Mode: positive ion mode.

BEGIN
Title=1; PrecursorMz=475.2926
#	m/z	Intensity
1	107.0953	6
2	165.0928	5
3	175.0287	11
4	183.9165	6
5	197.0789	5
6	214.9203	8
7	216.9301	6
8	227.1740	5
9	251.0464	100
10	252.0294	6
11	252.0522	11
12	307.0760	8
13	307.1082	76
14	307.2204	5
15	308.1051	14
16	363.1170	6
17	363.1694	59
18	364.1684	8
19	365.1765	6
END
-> Likely formula C28H43O4P ([M+H]+, ion C28H44O4P+). This scan alone may not settle the call. Confidence 0.71. Retention 10.2 min.
Candidates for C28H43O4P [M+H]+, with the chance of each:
bis(2,4-ditert-butylphenyl) hydrogen phosphate, CC(C)(C)c1ccc(OP(=O)(O)Oc2ccc(C(C)(C)C)cc2C(C)(C)C)c(C(C)(C)C)c1 0.24
bis(4-tert-butylphenyl) 2-ethylhexyl phosphate, CCCCC(CC)COP(=O)(Oc1ccc(C(C)(C)C)cc1)Oc1ccc(C(C)(C)C)cc1 0.06
CC(C)(C)CC(C)(C)c1ccc(OP(=O)(O)Oc2ccc(C(C)(C)CC(C)(C)C)cc2)cc1 0.03
other 0.67

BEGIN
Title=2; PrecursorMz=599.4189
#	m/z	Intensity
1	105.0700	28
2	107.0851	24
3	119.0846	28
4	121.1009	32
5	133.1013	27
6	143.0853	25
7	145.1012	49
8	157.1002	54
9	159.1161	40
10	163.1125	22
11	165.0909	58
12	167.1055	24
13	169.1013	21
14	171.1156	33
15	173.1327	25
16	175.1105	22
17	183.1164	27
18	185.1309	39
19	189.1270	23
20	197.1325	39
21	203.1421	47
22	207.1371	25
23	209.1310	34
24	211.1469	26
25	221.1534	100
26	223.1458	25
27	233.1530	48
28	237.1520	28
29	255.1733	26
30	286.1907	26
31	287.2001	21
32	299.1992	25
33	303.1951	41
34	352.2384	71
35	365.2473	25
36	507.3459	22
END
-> Small ions: 171.1156 C13H15+, 159.1161 C12H15+, 157.1002 C12H13+, 145.1012 C11H13+, 133.1013 C10H13+, 121.1009 C9H13+, 119.0846 C9H11+, 105.0700 C8H9+. Ranked ion formulas (unconfirmed): C39H55N2O3+, score 0.10. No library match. Retention 11.5 min.

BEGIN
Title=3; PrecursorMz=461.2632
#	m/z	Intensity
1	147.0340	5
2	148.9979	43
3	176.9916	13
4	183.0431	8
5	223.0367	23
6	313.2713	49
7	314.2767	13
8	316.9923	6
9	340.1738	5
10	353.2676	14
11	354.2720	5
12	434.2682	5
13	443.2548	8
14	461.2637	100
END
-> Neutral losses: H2O to 443.2548. [M+Na]+ of C21H43O7P; a weak lead is CCCCCCCCCCCCCCCC(=O)OCC(O)COP(=O)(O)OCC or something close to it. Confidence 0.51. Retention 9.4 min.
Candidates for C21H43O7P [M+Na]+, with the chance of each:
CCCCCCCCCCCCCCCC(=O)OCC(O)COP(=O)(O)OCC 0.31
CCCCCCCCCCCCCCCC(=O)OCC(O)COP(=O)(OC)OC 0.24
other 0.45

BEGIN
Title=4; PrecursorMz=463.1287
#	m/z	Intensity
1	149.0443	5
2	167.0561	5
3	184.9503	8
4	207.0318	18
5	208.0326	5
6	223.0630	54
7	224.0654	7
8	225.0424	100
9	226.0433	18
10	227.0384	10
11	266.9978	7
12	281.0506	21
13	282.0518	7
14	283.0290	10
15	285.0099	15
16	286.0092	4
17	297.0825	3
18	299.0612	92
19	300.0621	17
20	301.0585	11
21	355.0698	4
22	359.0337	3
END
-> No confident formula. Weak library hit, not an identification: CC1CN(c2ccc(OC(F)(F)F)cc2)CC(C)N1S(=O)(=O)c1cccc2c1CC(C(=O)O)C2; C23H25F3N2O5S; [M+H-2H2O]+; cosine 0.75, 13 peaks. Retention 10.5 min.

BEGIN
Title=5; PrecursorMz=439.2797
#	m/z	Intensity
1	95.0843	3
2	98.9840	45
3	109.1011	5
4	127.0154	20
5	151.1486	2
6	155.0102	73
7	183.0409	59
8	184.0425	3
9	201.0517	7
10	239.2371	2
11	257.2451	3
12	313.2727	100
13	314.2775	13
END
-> [M+H]+ of C21H43O7P; a weak lead is CCCCCCCCCCCCCCCC(=O)OCC(O)COP(=O)(O)OCC or something close to it. Class: Glycerophospholipids. Confidence 0.53. Retention 9.4 min.
Candidates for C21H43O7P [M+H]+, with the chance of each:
CCCCCCCCCCCCCCCC(=O)OCC(O)COP(=O)(O)OCC 0.40
CCCCCCCCCCCCCCCC(=O)OCC(O)COP(=O)(OC)OC 0.07
other 0.53

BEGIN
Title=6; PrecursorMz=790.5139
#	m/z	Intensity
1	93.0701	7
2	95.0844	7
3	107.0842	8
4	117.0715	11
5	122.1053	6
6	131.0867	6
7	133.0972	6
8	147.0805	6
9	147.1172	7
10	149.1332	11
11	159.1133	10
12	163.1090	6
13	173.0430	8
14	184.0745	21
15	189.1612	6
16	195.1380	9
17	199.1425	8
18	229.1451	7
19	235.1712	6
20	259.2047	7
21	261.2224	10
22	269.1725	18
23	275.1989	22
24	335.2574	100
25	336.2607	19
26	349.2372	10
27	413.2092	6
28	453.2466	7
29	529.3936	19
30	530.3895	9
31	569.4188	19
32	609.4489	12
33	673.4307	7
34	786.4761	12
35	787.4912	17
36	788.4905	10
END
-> Small ions: 147.1172 C11H15+, 95.0844 C7H11+, 93.0701 C7H9+. No confident formula. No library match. Retention 11.2 min.

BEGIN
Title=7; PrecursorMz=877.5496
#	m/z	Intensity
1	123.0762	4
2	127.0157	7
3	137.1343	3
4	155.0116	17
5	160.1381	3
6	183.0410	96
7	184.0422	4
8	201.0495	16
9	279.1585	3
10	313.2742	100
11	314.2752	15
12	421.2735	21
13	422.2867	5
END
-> Tentative composition C42H87O14P2+. Another ion of the same compound would help confirm this. Confidence 0.67. Retention 9.5 min.

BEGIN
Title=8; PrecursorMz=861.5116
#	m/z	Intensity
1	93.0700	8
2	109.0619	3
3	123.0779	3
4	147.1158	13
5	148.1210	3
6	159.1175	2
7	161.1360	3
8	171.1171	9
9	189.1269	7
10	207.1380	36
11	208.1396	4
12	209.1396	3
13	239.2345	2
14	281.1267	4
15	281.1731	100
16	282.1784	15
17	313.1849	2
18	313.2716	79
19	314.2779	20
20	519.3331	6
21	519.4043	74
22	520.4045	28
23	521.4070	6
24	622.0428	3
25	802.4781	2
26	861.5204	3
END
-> Small ions: 171.1171 C13H15+, 147.1158 C11H15+, 93.0700 C7H9+. No confident formula. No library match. Retention 10.4 min.

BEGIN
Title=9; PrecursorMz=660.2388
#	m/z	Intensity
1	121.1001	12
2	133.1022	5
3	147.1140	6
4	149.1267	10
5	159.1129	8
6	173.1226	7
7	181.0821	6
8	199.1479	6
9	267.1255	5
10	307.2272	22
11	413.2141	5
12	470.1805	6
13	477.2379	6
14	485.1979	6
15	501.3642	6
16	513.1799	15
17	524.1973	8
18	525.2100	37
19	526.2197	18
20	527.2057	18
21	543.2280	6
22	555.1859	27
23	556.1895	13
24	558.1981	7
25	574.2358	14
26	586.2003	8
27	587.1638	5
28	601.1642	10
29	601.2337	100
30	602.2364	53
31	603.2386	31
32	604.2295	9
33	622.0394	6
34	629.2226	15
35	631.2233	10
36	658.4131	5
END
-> Neutral losses: C3H9N to 601.1642. Small ions: 121.1001 C9H13+. No confident formula. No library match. Retention 9.5 min.

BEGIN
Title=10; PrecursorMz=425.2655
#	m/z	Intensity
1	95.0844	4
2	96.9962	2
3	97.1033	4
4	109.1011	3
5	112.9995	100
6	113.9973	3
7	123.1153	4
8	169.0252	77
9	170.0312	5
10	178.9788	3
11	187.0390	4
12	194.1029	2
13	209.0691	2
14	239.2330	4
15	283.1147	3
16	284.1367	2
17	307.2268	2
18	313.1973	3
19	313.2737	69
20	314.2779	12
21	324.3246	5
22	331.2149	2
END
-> [M+H]+ of C20H41O7P; a weak lead is CCCCCCCCCCCCCCCC(=O)OCC(O)COP(=O)(O)OC or something close to it. Confidence 0.52. Retention 9.0 min.
Candidates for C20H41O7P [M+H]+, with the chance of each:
CCCCCCCCCCCCCCCC(=O)OCC(O)COP(=O)(O)OC 0.36
CCCCCCCCCCCCCCCC(=O)OC(CO)COP(=O)(O)OC (in silico) 0.05
other 0.59

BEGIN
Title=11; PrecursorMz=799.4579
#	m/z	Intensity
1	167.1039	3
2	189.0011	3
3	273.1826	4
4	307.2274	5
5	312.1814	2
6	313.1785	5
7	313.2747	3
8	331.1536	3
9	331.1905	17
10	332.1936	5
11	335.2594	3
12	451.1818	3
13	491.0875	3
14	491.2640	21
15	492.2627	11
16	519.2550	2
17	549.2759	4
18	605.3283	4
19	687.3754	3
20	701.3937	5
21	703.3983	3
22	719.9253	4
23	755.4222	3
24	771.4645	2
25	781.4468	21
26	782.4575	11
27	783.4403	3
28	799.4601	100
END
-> Neutral losses: H2O to 781.4468, CO to 771.4645. Likely formula C43H68O12 ([M+Na]+, ion C43H68NaO12+). This scan alone may not settle the call. Confidence 0.86. Retention 11.2 min.

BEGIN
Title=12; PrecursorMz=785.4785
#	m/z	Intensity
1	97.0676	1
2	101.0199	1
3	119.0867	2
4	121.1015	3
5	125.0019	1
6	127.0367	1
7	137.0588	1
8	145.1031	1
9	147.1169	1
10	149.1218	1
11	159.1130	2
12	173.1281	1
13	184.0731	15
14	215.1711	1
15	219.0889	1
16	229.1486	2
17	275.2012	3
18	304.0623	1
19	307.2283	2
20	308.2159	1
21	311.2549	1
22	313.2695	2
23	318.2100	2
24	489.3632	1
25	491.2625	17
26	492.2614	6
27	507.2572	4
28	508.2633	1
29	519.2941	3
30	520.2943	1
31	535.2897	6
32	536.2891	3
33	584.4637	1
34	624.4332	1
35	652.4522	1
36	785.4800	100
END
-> Small ions: 147.1169 C11H15+, 121.1015 C9H13+. No confident formula. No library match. Retention 11.0 min.

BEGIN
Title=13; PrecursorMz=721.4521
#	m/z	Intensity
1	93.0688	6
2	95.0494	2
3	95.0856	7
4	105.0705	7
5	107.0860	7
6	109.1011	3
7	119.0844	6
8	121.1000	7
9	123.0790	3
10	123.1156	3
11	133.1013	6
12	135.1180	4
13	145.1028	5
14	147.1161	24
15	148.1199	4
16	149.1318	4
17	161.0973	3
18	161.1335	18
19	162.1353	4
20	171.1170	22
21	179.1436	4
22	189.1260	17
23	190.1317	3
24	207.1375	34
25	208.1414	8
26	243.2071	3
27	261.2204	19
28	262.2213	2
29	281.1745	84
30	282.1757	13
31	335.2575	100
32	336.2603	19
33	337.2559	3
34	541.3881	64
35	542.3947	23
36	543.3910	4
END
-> Neutral losses: C6H12O6 to 541.3881. Small ions: 171.1170 C13H15+, 147.1161 C11H15+, 133.1013 C10H13+, 121.1000 C9H13+, 119.0844 C9H11+, 107.0860 C8H11+, 105.0705 C8H9+, 95.0856 C7H11+. No confident formula. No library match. Retention 10.7 min.

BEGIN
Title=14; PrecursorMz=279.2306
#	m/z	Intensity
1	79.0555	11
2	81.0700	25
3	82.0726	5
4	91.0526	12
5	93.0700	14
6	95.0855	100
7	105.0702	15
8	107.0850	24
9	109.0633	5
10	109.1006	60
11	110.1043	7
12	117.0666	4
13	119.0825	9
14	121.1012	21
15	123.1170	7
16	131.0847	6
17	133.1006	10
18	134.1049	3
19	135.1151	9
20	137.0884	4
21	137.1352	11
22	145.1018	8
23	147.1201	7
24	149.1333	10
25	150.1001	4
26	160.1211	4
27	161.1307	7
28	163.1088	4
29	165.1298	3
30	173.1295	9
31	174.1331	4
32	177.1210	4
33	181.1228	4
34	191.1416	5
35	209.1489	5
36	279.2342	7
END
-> Fragment formulas: 121.1012 C9H13+, 109.1006 C8H13+, 107.0850 C8H11+, 105.0702 C8H9+, 95.0855 C7H11+, 81.0700 C6H9+. Likely the lipid FA 18:3 (C18H30O2, [M+H]+). Confidence 0.80. Retention 10.0 min.

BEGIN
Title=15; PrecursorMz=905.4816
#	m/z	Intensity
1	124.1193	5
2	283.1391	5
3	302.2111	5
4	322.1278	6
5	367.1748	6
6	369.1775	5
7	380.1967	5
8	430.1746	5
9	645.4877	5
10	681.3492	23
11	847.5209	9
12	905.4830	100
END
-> Tentative composition C46H74NaO16+. This scan alone may not settle the call. Confidence 0.68. Retention 9.1 min.

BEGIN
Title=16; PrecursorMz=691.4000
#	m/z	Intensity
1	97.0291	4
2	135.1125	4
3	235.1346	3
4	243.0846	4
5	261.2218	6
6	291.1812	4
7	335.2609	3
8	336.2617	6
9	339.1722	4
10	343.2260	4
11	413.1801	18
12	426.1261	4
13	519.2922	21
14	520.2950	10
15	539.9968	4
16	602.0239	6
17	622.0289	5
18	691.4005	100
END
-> Small ions: 135.1125 C5H15N2O2+, 97.0291 C5H5O2+. No confident formula. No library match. Retention 9.5 min.

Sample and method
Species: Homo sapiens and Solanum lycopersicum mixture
MS platform: maXis
Study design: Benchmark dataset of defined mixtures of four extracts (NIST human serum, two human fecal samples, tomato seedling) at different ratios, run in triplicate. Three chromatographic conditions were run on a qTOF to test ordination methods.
This injection: extract: 70/30 methanol/water, SPE Oasis HLB; serum percent: 25; material: mixture of human serum (NIST SRM 1950), human fecal extracts and tomato seedling extract
Data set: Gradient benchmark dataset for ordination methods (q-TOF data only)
